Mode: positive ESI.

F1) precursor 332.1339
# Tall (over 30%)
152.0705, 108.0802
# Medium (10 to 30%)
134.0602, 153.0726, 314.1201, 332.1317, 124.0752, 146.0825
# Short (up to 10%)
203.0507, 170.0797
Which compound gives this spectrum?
Mass differences fit C6H12O6 to 152.0705. By mass alone: 152.0705 C8H10NO2+, 108.0802 C7H10N+. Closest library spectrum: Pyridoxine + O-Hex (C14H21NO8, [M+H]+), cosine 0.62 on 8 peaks; too weak to name it. Observed at 0.4 min.

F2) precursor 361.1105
# Tall (over 30%)
361.1108 [C13H22NaO10+ (precursor)], 329.0842 [C12H18NaO9+ loss of CH4O], 343.1001 [C13H20NaO9+ loss of H2O]
# Medium (10 to 30%)
127.0384 [C6H7O3+], 203.0521 [C6H12NaO6+ loss of C7H10O4], 330.0905, 241.0681 [C9H14NaO6+ loss of C4H8O4], 145.0475 [C4H10NaO4+], 200.0423, 97.0285 [C5H5O2+]
Best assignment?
Best ion formula, uncertain: C13H22NaO10+. Observed at 0.4 min.

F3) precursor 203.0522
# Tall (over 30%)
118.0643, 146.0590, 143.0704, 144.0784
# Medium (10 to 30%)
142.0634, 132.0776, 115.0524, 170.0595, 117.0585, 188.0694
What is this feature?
Unknown. Observed at 1.0 min.

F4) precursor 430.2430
# Tall (over 30%)
216.1224 [C10H18NO4+], 159.0652 [C7H11O4+ from *CCOC(=O)CCC(=O)OC]
# Medium (10 to 30%)
115.0383 [C5H7O3+ from *C(=O)CCC(=O)OC], 123.1160 [C9H15+], 217.1242, 430.2437 [C21H36NO8+ (precursor)]
# Short (up to 10%)
242.1378 [C12H20NO4+ loss of C9H16O4], 102.0903 [C5H12NO+], 99.0435 [C5H7O2+], 267.1182
Best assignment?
Likely COC(=O)CCC(=O)OCCN1C(C)(C)CC(OC(=O)CCC(=O)OC)CC1(C)C (C21H35NO8, [M+H]+). Class: Carboxylic acids and derivatives. Observed at 3.9 min.
Ranked candidates for C21H35NO8 [M+H]+: COC(=O)CCC(=O)OCCN1C(C)(C)CC(OC(=O)CCC(=O)OC)CC1(C)C: 0.78; other: 0.22

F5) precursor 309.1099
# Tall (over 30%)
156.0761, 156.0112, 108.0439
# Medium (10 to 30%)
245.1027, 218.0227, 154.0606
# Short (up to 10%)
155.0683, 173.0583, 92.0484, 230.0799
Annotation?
By mass alone: 156.0761 C6H10N3O2+, 154.0606 C6H8N3O2+. Observed at 4.4 min.

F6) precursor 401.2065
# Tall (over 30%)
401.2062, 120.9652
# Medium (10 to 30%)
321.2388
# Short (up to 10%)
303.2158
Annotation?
Best ion formula, uncertain: C18H35NaO6P+. Observed at 5.9 min.

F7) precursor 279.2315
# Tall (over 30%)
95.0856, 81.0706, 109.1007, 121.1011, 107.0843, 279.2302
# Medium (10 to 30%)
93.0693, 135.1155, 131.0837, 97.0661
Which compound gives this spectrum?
By mass alone: 121.1011 C9H13+, 109.1007 C8H13+, 95.0856 C7H11+, 93.0693 C7H9+. Observed at 6.4 min.

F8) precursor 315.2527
# Tall (over 30%)
121.1007 [C9H13+ loss of C9H22O4], 95.0854 [C7H11+], 81.0706 [C6H9+], 109.1008 [C8H13+], 93.0696 [C7H9+], 139.1118 [C9H15O+ loss of C9H20O3], 107.0854 [C8H11+], 135.1164 [C10H15+ loss of C8H20O4], 279.2319 [C18H31O2+ loss of 2 H2O], 123.1160 [C9H15+ loss of C9H20O4]
Best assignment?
Ion C18H35O4+, likely [M+H]+ of C18H34O4; structure open. Observed at 6.4 min.
Ranked candidates for C18H34O4 [M+H]+: 18-hydroxy-(9,10)-epoxy-octadecanoate, O=C(O)CCCCCCCC1OC1CCCCCCCCO: 0.11; other: 0.89

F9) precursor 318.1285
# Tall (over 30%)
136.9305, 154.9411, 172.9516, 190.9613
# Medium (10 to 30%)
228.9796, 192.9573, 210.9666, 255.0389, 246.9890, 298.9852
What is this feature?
Unknown. Observed at 6.4 min.

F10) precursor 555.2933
# Tall (over 30%)
155.0098 [C3H8O5P+]
# Medium (10 to 30%)
313.2736 [C19H37O3+], 98.9841 [H4O4P+]
# Short (up to 10%)
239.2360 [C16H31O+], 317.0635 [C9H18O10P+], 314.2772, 95.0856 [C7H11+], 393.2371, 109.1014, 156.0141
What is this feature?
Probably LPI 16:0, C25H49O12P, as [M+H-H2O]+. Observed at 6.7 min.

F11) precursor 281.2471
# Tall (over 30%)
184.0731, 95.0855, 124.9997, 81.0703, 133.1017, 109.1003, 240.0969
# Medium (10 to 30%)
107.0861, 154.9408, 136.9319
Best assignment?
By mass alone: 109.1003 C8H13+, 107.0861 C8H11+, 95.0855 C7H11+, 81.0703 C6H9+. Observed at 6.7 min.

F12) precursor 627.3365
# Tall (over 30%)
627.3337 [C30H52NaO12+ (precursor)], 465.2805 [C24H42NaO7+ loss of C6H10O5], 447.2713 [C24H40NaO6+ loss of C6H12O6], 624.0298
# Medium (10 to 30%)
203.0514 [C6H12NaO6+], 466.2847, 448.2733
# Short (up to 10%)
337.2068, 185.0450 [C8H9O5+], 542.0070
Annotation?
Ion C30H52NaO12+, likely [M+Na]+ of C30H52O12; structure open. Observed at 6.9 min.
Ranked candidates for C30H52O12 [M+Na]+: CCCCCC=CCC=CCCCCCCCC(=O)OCC1(OC2OC(CO)C(O)C(O)C2O)OC(CO)C(O)C1O: 0.18; CCCCCC=CCC=CCCCCCCCC(=O)OC1C(O)C(CO)OC1(CO)OC1OC(CO)C(O)C(O)C1O: 0.09; CCCCCC=CCC=CCCCCCCCC(=O)OCC1OC(OC2(CO)OC(CO)C(O)C2O)C(O)C(O)C1O: 0.09; CCCCCC=CCC=CCCCCCCCC(=O)C1(O)C(O)C(CO)OC(OC2(CO)OC(CO)C(O)C2O)C1O: 0.04; other: 0.60

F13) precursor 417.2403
# Tall (over 30%)
155.0102 [C3H8O5P+], 98.9842 [H4O4P+]
# Medium (10 to 30%)
263.2350 [C18H31O+ loss of C3H7O5P], 95.0842, 109.1002 [C8H13+], 81.0706 [C6H9+], 149.1304, 137.1304, 133.1026
# Short (up to 10%)
121.1016 [C9H13+]
Annotation?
Best ion formula, uncertain: C21H38O6P+. Observed at 7.1 min.
Ranked candidates for C21H37O6P [M+H]+: CPA(18:2(9Z,12Z)/0:0), CCCCCC=CCC=CCCCCCCCC(=O)OCC1COP(=O)(O)O1: 0.43; other: 0.57

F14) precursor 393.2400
# Tall (over 30%)
155.0095 [C3H8O5P+], 98.9837 [H4O4P+]
# Medium (10 to 30%)
95.0848 [C7H11+]
# Short (up to 10%)
71.0855 [C5H11+], 85.0992, 109.1005 [C8H13+], 156.0143, 239.2409, 116.9926, 393.2427 [C19H38O6P+ (precursor)]
Identity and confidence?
The ion is C19H38O6P+. Class: Glycerophospholipids. Observed at 7.4 min.

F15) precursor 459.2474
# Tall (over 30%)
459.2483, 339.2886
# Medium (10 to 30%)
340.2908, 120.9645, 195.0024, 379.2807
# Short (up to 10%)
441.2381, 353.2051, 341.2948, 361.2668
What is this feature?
The ion is C21H41NaO7P+. Observed at 7.5 min.

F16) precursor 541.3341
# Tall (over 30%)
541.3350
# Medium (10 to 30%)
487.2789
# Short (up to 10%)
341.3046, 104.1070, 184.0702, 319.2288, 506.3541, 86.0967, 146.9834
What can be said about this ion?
By mass alone: 104.1070 C5H14NO+, 86.0967 C5H12N+. Possible markers: 104.1070 (choline). Observed at 7.6 min.

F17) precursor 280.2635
# Tall (over 30%)
95.0852 [C7H11+ loss of C11H23NO], 109.1017 [C8H13+ loss of C10H21NO], 81.0701 [C6H9+ loss of C12H25NO], 133.1008 [C10H13+ loss of C8H21NO], 121.1022, 83.0854 [C6H11+ loss of C12H23NO], 147.1166 [C11H15+ loss of C7H19NO], 119.0853 [C9H11+ loss of C9H23NO]
# Medium (10 to 30%)
107.0859 [C8H11+ loss of C10H23NO], 105.0693 [C8H9+ loss of C10H25NO]
What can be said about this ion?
Tentatively the lipid FA 18:2 amide (C18H33NO, [M+H]+). Observed at 8.0 min.

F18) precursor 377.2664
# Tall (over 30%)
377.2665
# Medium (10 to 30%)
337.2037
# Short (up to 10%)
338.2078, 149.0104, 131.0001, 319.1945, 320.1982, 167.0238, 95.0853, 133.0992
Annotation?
The ion is C21H38NaO4+. This ion alone may not settle the call. Observed at 8.1 min.

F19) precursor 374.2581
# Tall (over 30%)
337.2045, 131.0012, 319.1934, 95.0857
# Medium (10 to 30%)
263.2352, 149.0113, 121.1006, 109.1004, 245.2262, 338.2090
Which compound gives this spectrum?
By mass alone: 121.1006 C9H13+, 109.1004 C8H13+, 95.0857 C7H11+. Observed at 8.1 min.

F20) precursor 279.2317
# Tall (over 30%)
81.0700 [C6H9+ loss of C12H22O2], 95.0856 [C7H11+ loss of C11H20O2], 109.1012 [C8H13+ loss of C10H18O2], 123.1155
# Medium (10 to 30%)
67.0547 [C5H7+], 121.1013 [C9H13+ loss of C9H18O2], 131.0857 [C10H11+ loss of C8H20O2], 79.0543 [C6H7+], 149.1318 [C11H17+ loss of C7H14O2], 107.0852 [C8H11+ loss of C10H20O2]
Identity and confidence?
Probably FA 18:3, C18H30O2, as [M+H]+. Observed at 8.2 min.

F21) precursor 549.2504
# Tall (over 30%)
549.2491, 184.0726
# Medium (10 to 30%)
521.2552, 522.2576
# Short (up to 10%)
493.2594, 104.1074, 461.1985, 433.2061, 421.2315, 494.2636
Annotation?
Mass differences fit CO to 521.2552. By mass alone: 104.1074 C5H14NO+. Observed at 8.3 min.

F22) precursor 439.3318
# Tall (over 30%)
160.0755 [C10H10NO+], 159.0906 [C10H11N2+]
# Medium (10 to 30%)
177.1024 [C10H13N2O+], 161.0777, 163.1237, 421.3216 [C28H41N2O+ loss of H2O]
# Short (up to 10%)
130.0660, 132.0811 [C9H10N+], 148.0786, 165.0911 [C10H13O2+]
What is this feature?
Tentatively the lipid FA 18:2 amide of serotonin (C28H42N2O2, [M+H]+). Observed at 8.7 min.

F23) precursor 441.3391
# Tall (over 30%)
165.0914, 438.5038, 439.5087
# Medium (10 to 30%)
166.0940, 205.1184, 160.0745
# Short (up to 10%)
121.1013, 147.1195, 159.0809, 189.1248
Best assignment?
By mass alone: 165.0914 C10H13O2+, 121.1013 C9H13+. Observed at 8.8 min.

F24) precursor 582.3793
# Tall (over 30%)
397.3676 [C25H49O3+ loss of C3H8NO6P], 398.3716
# Medium (10 to 30%)
155.0106 [C3H8O5P+], 410.3619 [C25H48NO3+ loss of C3H9O6P]
# Short (up to 10%)
173.0195, 411.3652, 88.0397 [C3H6NO2+], 98.9843, 399.3699, 477.3358
What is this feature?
Tentatively the lipid LPS 22:0 (C28H56NO9P, [M+H]+). Observed at 8.8 min.

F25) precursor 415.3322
# Tall (over 30%)
160.0757 [C10H10NO+], 159.0914 [C10H11N2+], 177.1019 [C10H13N2O+]
# Medium (10 to 30%)
161.0783
# Short (up to 10%)
132.0806 [C9H10N+], 130.0637, 163.1223 [C10H15N2+], 397.3211 [C26H41N2O+ loss of H2O], 132.0424, 148.0769
Best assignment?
Tentatively C16 0 N-Acyl Serotonin, CCCCCCCCCCCCCCCC(=O)NCCc1c[nH]c2ccc(O)cc12 or a related isomer (C26H42N2O2, [M+H]+). Class: Indoles and derivatives. Observed at 9.0 min.
Ranked candidates for C26H42N2O2 [M+H]+: C16 0 N-Acyl Serotonin, CCCCCCCCCCCCCCCC(=O)NCCc1c[nH]c2ccc(O)cc12: 0.54; N-[2-(1-hydroxyindol-3-yl)ethyl]hexadecanamide, CCCCCCCCCCCCCCCC(=O)NCCc1cn(O)c2ccccc12: 0.06; other: 0.40

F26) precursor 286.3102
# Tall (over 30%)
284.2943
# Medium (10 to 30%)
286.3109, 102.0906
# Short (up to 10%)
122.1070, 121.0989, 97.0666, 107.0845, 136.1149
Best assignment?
Best ion formula, uncertain: C18H40NO+. Observed at 9.0 min.

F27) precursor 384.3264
# Tall (over 30%)
105.0699 [C8H9+]
# Medium (10 to 30%)
384.3269 [C26H42NO+ (precursor)], 122.0969 [C8H12N+], 106.0734
# Short (up to 10%)
123.0461, 190.1228 [C12H16NO+ loss of C14H26], 109.1012 [C8H13+], 148.0748 [C9H10NO+], 232.1718, 133.1014
What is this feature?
Ion C26H42NO+, likely [M+H]+ of C26H41NO; structure open. Class: Fatty Acyls. Observed at 9.1 min.

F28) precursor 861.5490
# Tall (over 30%)
601.5197 [C39H69O4+], 602.5231
# Medium (10 to 30%)
283.0182
# Short (up to 10%)
603.5252, 858.5198, 265.2525 [C18H33O+], 263.2373 [C18H31O+], 284.0214, 576.5080, 575.5045
Identity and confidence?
Ion C45H82O13P+, likely [M+H]+ of C45H81O13P; structure open. Observed at 9.1 min.

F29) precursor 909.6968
# Tall (over 30%)
437.3417 [C30H45O2+], 455.3526 [C30H47O3+], 438.3446
# Medium (10 to 30%)
456.3551, 189.1636 [C14H21+], 235.1684 [C15H23O2+], 201.1631 [C15H21+], 247.1687 [C16H23O2+], 249.1843 [C16H25O2+], 187.1477 [C14H19+]
Which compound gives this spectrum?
Best ion formula, uncertain: C60H93O6+. Observed at 9.2 min.

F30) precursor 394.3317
# Tall (over 30%)
394.3318 [C24H44NO3+ (precursor)], 124.0387 [C6H6NO2+], 142.0493 [C6H8NO3+]
# Medium (10 to 30%)
376.3195 [C24H42NO2+ loss of H2O]
# Short (up to 10%)
125.0415, 377.3275, 138.0541 [C7H8NO2+], 121.0519, 143.0531, 147.1153
What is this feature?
Best ion formula, uncertain: C24H44NO3+. Observed at 9.2 min.

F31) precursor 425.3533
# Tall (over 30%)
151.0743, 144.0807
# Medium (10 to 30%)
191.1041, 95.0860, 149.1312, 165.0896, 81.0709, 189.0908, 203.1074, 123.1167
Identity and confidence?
By mass alone: 144.0807 C10H10N+, 123.1167 C9H15+, 95.0860 C7H11+. Observed at 9.3 min.

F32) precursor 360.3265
# Tall (over 30%)
105.0699 [C8H9+], 360.3255 [C24H42NO+ (precursor)]
# Medium (10 to 30%)
122.0964 [C8H12N+]
# Short (up to 10%)
256.2621 [C16H34NO+ loss of C8H8], 106.0735, 95.0854, 103.0541, 79.0536, 81.0717
What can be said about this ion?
[M+H]+ of C24H41NO; probably C16 0 N-Acyl 2-phenylethylamine, CCCCCCCCCCCCCCCC(=O)NCCc1ccccc1 or a near isomer. Class: Fatty Acyls. Observed at 9.4 min.
Ranked candidates for C24H41NO [M+H]+: C16 0 N-Acyl 2-phenylethylamine, CCCCCCCCCCCCCCCC(=O)NCCc1ccccc1: 0.80; other: 0.20

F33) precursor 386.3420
# Tall (over 30%)
105.0698 [C8H9+], 386.3428 [C26H44NO+ (precursor)]
# Medium (10 to 30%)
122.0958 [C8H12N+]
# Short (up to 10%)
106.0729, 148.0750 [C9H10NO+], 79.0547, 103.0538, 204.1388, 190.1220, 107.0829
What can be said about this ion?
Tentatively the lipid FA 18:1 amide of phenethylamine (C26H43NO, [M+H]+). Observed at 9.5 min.

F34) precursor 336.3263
# Tall (over 30%)
336.3262 [C22H42NO+ (precursor)]
# Medium (10 to 30%)
98.0603 [C5H8NO+]
# Short (up to 10%)
140.1063 [C8H14NO+ loss of C14H28], 168.1384 [C10H18NO+ loss of C12H24], 154.1230 [C9H16NO+ loss of C13H26], 182.1528 [C11H20NO+ loss of C11H22], 126.0900, 72.0811 [C4H10N+], 196.1704, 210.1848 [C13H24NO+ loss of C9H18]
Which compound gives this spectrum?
Tentatively the lipid FA 18:1 amide of pyrrolidine (C22H41NO, [M+H]+). Observed at 9.5 min.

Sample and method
Source given for the study: food metagenome
MS platform: maXis
Preparation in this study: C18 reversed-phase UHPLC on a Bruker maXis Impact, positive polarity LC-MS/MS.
Material: pistachio baklava
Method: maXis Impact C18 RP-UHPLC positive mode
Setting: food
Study: GFOP CMI workshop test data
Keywords: CMI workshop
